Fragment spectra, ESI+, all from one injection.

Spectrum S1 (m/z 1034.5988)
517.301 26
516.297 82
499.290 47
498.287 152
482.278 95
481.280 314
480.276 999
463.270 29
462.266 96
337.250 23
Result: Likely formula C23H44N2O8S ([2M+NH4]+, ion C46H92N5O16S2+). This ion alone may not settle the call. Estimated probability 0.73. Observed at 4.1 min.

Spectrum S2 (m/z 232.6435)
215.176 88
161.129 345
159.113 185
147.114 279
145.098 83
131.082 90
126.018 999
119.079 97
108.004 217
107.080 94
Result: Unknown. Observed at 4.7 min.

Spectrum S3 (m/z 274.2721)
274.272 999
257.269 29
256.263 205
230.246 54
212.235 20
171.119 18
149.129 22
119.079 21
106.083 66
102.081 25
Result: Ion formula probably C16H36NO2+. Estimated probability 0.69. Observed at 4.8 min.
Peak formulas, by exact mass: 274.272 C16H36NO2+ precursor; 256.263 C16H34NO+ (loss of H2O); 230.246 C14H32NO+ (loss of C2H4O); 212.235 C14H30N+ (loss of C2H6O2)

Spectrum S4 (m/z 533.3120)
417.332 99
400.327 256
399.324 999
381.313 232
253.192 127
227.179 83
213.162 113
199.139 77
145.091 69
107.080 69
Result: [M+H]+ of C27H48O8S; a weak lead is CC(CCCC(CO)CO)C1CCC2C3C(O)CC4CC(OS(=O)(=O)O)CCC4(C)C3CC(O)C12C or something close to it. Class: Steroids and steroid derivatives. Estimated probability 0.52. Observed at 4.8 min.
Structure candidates for C27H48O8S [M+H]+, most likely first: 25% 5b-Cyprinol sulfate, CC(CCCC(CO)COS(=O)(=O)O)C1CCC2C3C(O)CC4CC(O)CCC4(C)C3CC(O)C12C; 9% CC(CCCC(CO)CO)C1CCC2C3C(O)CC4CC(OS(=O)(=O)O)CCC4(C)C3CC(O)C12C; 3% CC(CO)C(CCC(C)C1CCC2C3C(O)CC4CC(O)CCC4(C)C3CC(O)C12C)OS(=O)(=O)O (in silico); 63% not listed
Peak formulas, by exact mass: 417.332 C24H49O3S+ (loss of C3O5); 399.324 C24H47O2S+ (loss of C3H2O6); 381.313 C24H45OS+ (loss of C3H4O7); 253.192 C19H25+; 213.162 C16H21+

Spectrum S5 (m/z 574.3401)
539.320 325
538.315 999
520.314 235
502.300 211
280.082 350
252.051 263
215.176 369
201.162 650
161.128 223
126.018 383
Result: Likely CC(CCC(O)C(C)C(=O)NCCS(=O)(=O)O)C1CCC2C3C(O)CC4CC(O)CCC4(C)C3CC(O)C12C or a close isomer (C29H51NO8S, [M+H]+). Class: Steroids and steroid derivatives. This scan alone may not settle the call. Estimated probability 0.80. Observed at 4.8 min.
Peak formulas, by exact mass: 538.315 C29H48NO6S+ (loss of 2 H2O); 252.051 C8H14NO6S+; 215.176 C16H23+; 201.162 C15H21+; 126.018 C5H4NO3+

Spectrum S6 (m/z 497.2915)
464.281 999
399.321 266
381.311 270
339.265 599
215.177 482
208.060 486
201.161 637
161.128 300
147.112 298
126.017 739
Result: Likely formula C27H48O8S ([M+H-2H2O]+, ion C27H45O6S+). Class: Steroids and steroid derivatives. This scan alone may not settle the call. Estimated probability 0.82. Observed at 4.8 min.
Peak formulas, by exact mass: 399.321 C27H43O2+ (loss of H2O4S); 381.311 C24H45OS+ (loss of C3O5); 215.177 C16H23+; 201.161 C15H21+

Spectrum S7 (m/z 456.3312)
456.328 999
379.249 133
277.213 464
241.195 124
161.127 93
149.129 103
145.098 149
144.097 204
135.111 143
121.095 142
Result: Ion formula probably C25H46NO6+. Estimated probability 0.80. Observed at 5.0 min.
Peak formulas, by exact mass: 456.328 C25H46NO6+ precursor; 277.213 C18H29O2+ (loss of C7H17NO4); 241.195 C18H25+; 149.129 C11H17+

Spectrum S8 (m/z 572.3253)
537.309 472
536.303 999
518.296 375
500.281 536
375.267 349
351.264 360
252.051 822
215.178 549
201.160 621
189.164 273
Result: Likely formula C29H49NO8S ([M+H]+, ion C29H50NO8S+). Class: Steroids and steroid derivatives. This scan alone may not settle the call. Estimated probability 0.73. Observed at 5.0 min.
Structure candidates, most likely first: 11% CCC(=O)OC1CCC2(C)C(C1)CC(O)C1C2CC(O)C2(C)C(C(C)CCC(=O)NCCS(=O)(=O)O)CCC12 as [M+H]+ (in silico); 5% CC(CCC(=O)NCCS(=O)(=O)O)C1CCC2C3C(O)CC4CC(OCC(O)CO)CCC4(C)C3CC(O)C12C as [M+H-H2O]+; 84% not listed
Peak formulas, by exact mass: 536.303 C29H46NO6S+ (loss of 2 H2O); 500.281 C29H42NO4S+ (loss of H8O4); 351.264 C22H39OS+; 252.051 C8H14NO6S+; 215.178 C16H23+; 201.160 C15H21+; 189.164 C11H25S+

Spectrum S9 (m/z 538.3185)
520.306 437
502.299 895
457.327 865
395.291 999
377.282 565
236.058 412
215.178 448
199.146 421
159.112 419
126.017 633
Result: Precursor loses H2O to 520.306. Observed at 5.0 min.

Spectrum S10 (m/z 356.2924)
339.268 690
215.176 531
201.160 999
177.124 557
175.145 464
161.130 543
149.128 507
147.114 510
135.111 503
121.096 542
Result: Likely formula C24H41NO3 ([M+H-2H2O]+, ion C24H38NO+). Class: Steroids and steroid derivatives. Estimated probability 0.79. Observed at 5.1 min.
Structure candidates, most likely first: 16% CC(CCC(N)=O)C1CCC2C3C(O)CC4CC(O)CCC4(C)C3CCC12C as [M+H-2H2O]+; 11% CC(CCC(N)=O)C1CCC2C3CC(O)C4CC(O)CCC4(C)C3CCC12C as [M+H-2H2O]+ (in silico); 10% CC(CCC(N)=O)C1CCC2C3=CCC4CC(O)CCC4(C)C3CCC21C as [M+H-H2O]+; 63% not listed
Peak formulas, by exact mass: 339.268 C24H35O+ (loss of NH3); 215.176 C16H23+ (loss of C8H15NO); 201.160 C15H21+ (loss of C9H17NO); 177.124 C12H17O+ (loss of C12H21N); 175.145 C13H19+ (loss of C11H19NO); 161.130 C12H17+ (loss of C12H21NO); 147.114 C11H15+

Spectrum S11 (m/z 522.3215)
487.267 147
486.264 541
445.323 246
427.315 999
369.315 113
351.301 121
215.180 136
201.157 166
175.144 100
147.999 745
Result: Ion formula C29H48NO5S+; adduct and structure open. Class: Steroids and steroid derivatives. This scan alone may not settle the call. Estimated probability 0.93. Observed at 5.1 min.
Peak formulas, by exact mass: 445.323 C28H45O4+ (loss of CH3NOS); 215.180 C13H27S+; 175.144 C13H19+

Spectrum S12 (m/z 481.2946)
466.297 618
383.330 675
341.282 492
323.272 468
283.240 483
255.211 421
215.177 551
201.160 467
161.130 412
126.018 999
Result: Likely formula C27H48O7S ([M+H-2H2O]+, ion C27H45O5S+). This scan alone may not settle the call. Estimated probability 0.72. Observed at 5.2 min.
Peak formulas, by exact mass: 383.330 C27H43O+ (loss of H2O4S); 215.177 C16H23+; 201.160 C15H21+; 161.130 C12H17+

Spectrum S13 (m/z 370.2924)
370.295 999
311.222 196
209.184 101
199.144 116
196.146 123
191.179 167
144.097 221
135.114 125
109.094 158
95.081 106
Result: Ion formula C21H40NO4+; adduct and structure open. This scan alone may not settle the call. Observed at 5.3 min.

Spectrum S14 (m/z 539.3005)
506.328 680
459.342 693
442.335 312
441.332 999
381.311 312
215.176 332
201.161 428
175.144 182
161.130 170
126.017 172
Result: Likely formula C27H48O7S ([M+Na]+, ion C27H48NaO7S+). Class: Steroids and steroid derivatives. Estimated probability 0.89. Observed at 5.4 min.
Peak formulas, by exact mass: 459.342 C27H48NaO4+ (loss of SO3); 441.332 C27H46NaO3+ (loss of H2O4S)

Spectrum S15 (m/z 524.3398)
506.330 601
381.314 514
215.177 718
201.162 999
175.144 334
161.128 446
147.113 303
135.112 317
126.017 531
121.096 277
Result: [M+H-H2O]+ of C29H51NO6S; a weak lead is 3alpha,7alpha-dihydroxy-5beta-cholestan-26-oyl taurine, CC(CCCC(C)C1CCC2C3C(O)CC4CC(O)CCC4(C)C3CCC12C)C(=O)NCCS(=O)(=O)O or something close to it. Class: Steroids and steroid derivatives. Estimated probability 0.51. Observed at 5.4 min.
Structure candidates for C29H51NO6S [M+H-H2O]+, most likely first: 41% 3alpha,7alpha-dihydroxy-5beta-cholestan-26-oyl taurine, CC(CCCC(C)C1CCC2C3C(O)CC4CC(O)CCC4(C)C3CCC12C)C(=O)NCCS(=O)(=O)O; 59% not listed
Peak formulas, by exact mass: 506.330 C29H48NO4S+ (loss of H2O); 215.177 C16H23+; 201.162 C15H21+; 175.144 C13H19+; 126.017 C5H4NO3+

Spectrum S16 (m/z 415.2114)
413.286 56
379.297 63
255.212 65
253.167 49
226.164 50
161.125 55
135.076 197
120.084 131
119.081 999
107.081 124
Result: Likely formula C24H30O6 ([M+H]+, ion C24H31O6+). Much of the strong signal is not assigned to this ion. Observed at 5.4 min.

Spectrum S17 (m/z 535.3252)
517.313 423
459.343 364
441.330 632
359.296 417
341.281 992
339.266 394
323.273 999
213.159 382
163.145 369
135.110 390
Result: Ion formula probably C30H47O8+. Class: Steroids and steroid derivatives. Estimated probability 0.67. Observed at 5.5 min.
Structure candidates for C30H48O9 [M+H-H2O]+, most likely first: 14% CC(CCC(=O)O)C1CCC2C3CCC4CC(OC(=O)C(O)C(O)C(O)C(O)C=O)CCC4(C)C3CCC12C (in silico); 86% not listed
Peak formulas, by exact mass: 517.313 C30H45O7+ (loss of H2O); 341.281 C24H37O+ (loss of C6H10O7); 339.266 C24H35O+ (loss of C6H12O7); 323.273 C24H35+; 163.145 C12H19+

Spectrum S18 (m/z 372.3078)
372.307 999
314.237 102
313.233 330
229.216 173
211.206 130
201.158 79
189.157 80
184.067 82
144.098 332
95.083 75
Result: Ion formula probably C21H42NO4+. Observed at 5.5 min.

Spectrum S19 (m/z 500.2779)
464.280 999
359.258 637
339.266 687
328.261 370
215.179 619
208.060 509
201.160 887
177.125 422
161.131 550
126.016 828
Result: Ion formula C25H43NO7P+; adduct and structure open. Class: Glycerophospholipids. This scan alone may not settle the call. Estimated probability 0.96. Observed at 5.5 min.
Peak formulas, by exact mass: 359.258 C23H35O3+ (loss of C2H8NO4P); 339.266 C24H35O+ (loss of CH8NO6P); 328.261 C22H34NO+ (loss of C3H9O6P); 215.179 C16H23+; 208.060 C10H10NO4+; 201.160 C15H21+; 177.125 C12H17O+; 161.131 C12H17+; 126.016 C5H4NO3+

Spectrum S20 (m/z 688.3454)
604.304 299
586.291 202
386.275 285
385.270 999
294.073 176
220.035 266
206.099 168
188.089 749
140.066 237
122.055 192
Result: [M+H]+ of C33H54NO12P; a weak lead is CCC=CCC=CCC=CCC=CCC=CCC=CCCC(=O)OC(CO)COP(=O)(O)OCCNCC1(O)OCC(O)C(O)C1O or something close to it. Estimated probability 0.51. Observed at 5.6 min.
Structure candidates for C33H54NO12P [M+H]+, most likely first: 37% CCC=CCC=CCC=CCC=CCC=CCC=CCCC(=O)OC(CO)COP(=O)(O)OCCNCC1(O)OCC(O)C(O)C1O; 33% CCC=CCC=CCC=CCC=CCC=CCC=CCCC(=O)OCC(O)COP(=O)(O)OCCNCC1(O)OCC(O)C(O)C1O; 30% not listed
Peak formulas, by exact mass: 206.099 C8H16NO5+; 188.089 C8H14NO4+

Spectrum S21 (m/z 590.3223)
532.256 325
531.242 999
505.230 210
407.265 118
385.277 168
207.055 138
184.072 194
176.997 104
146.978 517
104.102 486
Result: A weak lead: LPC 22:6, C30H50NO7P, [M+Na]+. Estimated probability 0.61. Observed at 5.8 min.
Peak formulas, by exact mass: 531.242 C27H41NaO7P+ (loss of C3H9N); 505.230 C25H39NaO7P+ (loss of C5H11N)

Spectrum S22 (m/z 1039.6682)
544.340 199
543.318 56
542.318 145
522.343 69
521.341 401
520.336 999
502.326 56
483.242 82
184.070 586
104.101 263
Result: Ion formula probably C52H101N2O14P2+. This scan alone may not settle the call. Much of the strong signal is not assigned to this ion. Observed at 5.8 min.

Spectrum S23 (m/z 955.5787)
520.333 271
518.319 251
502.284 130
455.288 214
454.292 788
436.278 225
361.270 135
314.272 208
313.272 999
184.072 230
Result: Ion formula probably C46H89N2O14P2+. This ion alone may not settle the call. Estimated probability 0.74. Observed at 5.9 min.

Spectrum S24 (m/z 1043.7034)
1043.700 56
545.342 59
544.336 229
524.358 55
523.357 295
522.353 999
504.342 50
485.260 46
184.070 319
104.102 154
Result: Ion formula C52H105N2O14P2+; adduct and structure open. Much of the strong signal is not assigned to this ion. Observed at 6.1 min.

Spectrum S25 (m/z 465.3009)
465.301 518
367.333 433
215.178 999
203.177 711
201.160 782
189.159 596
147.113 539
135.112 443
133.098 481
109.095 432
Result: Likely formula C27H48O6S ([M+H-2H2O]+, ion C27H45O4S+). Class: Steroids and steroid derivatives. This scan alone may not settle the call. Estimated probability 0.81. Observed at 6.1 min.
Structure candidates for C27H48O6S [M+H-2H2O]+, most likely first: 12% CC(C)C(CCC(C)C1CCC2C3C(O)CC4CC(O)CCC4(C)C3CCC12C)OS(=O)(=O)O; 9% CC(CCCC(C)C1CCC2C3C(O)CC4CC(O)CCC4(C)C3CCC12C)COS(=O)(=O)O (in silico); 79% not listed
Peak formulas, by exact mass: 465.301 C27H45O4S+ precursor; 367.333 C27H43+ (loss of H2O4S); 215.178 C16H23+; 203.177 C15H23+; 201.160 C15H21+

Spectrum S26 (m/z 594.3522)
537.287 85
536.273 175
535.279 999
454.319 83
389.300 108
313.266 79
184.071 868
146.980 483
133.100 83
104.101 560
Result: Ion formula probably C30H54NNaO7P+. Estimated probability 0.66. Observed at 6.1 min.
Peak formulas, by exact mass: 537.287 C27H47NaO7P+ (loss of C3H7N); 536.273 C26H44NNaO7P+ (loss of C4H10); 535.279 C27H45NaO7P+ (loss of C3H9N); 146.980 C2H5NaO4P+; 133.100 C10H13+

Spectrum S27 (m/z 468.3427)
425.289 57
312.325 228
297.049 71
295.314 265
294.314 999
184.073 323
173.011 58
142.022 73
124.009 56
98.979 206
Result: Likely formula C23H50NO6P ([M+H]+, ion C23H51NO6P+). Estimated probability 0.77. Observed at 6.5 min.
Peak formulas, by exact mass: 312.325 C20H42NO+ (loss of C3H9O5P); 294.314 C20H40N+ (loss of C3H11O6P)

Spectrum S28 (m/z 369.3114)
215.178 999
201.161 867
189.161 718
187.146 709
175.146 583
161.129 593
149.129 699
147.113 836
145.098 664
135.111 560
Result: Ion formula C26H41O+; adduct and structure open. This scan alone may not settle the call. Much of the strong signal is not assigned to this ion. Observed at 6.5 min.

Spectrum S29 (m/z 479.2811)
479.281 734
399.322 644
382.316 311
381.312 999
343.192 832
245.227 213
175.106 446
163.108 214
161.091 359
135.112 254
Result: Precursor loses SO3 to 399.322. Observed at 6.6 min.

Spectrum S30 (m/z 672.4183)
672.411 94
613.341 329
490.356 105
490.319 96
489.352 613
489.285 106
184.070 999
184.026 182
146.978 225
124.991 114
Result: Ion formula probably C33H64NNaO9P+. Estimated probability 0.76. Observed at 6.8 min.
Peak formulas, by exact mass: 672.411 C33H64NNaO9P+ precursor; 613.341 C30H55NaO9P+ (loss of C3H9N)

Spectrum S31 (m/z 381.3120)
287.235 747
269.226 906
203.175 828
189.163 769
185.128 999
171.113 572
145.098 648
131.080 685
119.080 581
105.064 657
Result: Ion formula probably C27H41O+. This ion alone may not settle the call. Estimated probability 0.56. Observed at 6.8 min.
Peak formulas, by exact mass: 287.235 C20H31O+ (loss of C7H10); 269.226 C20H29+ (loss of C7H12O); 203.175 C15H23+ (loss of C12H18O); 189.163 C14H21+ (loss of C13H20O); 145.098 C11H13+

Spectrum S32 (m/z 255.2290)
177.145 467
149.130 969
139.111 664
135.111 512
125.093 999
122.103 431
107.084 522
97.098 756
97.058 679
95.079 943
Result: Ion formula C16H31O2+; adduct and structure open. This scan alone may not settle the call. Much of the strong signal is not assigned to this ion. Observed at 7.0 min.

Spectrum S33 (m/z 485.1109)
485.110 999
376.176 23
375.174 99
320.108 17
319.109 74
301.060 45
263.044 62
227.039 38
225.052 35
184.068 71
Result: Ion formula C23H21F3N2NaO3S+; adduct and structure open. This ion alone may not settle the call. Estimated probability 0.90. Observed at 7.1 min.

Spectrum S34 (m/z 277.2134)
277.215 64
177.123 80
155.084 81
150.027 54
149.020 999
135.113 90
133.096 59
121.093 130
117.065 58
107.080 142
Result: Ion formula probably C18H29O2+. This scan alone may not settle the call. Much of the strong signal is not assigned to this ion. Observed at 7.2 min.

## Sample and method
Source given for the study: animalia
Acquired on: maXis
Preparation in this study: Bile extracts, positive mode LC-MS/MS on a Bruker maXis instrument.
Material: bile
Method: positive mode LC-MS/MS, maXis
Study: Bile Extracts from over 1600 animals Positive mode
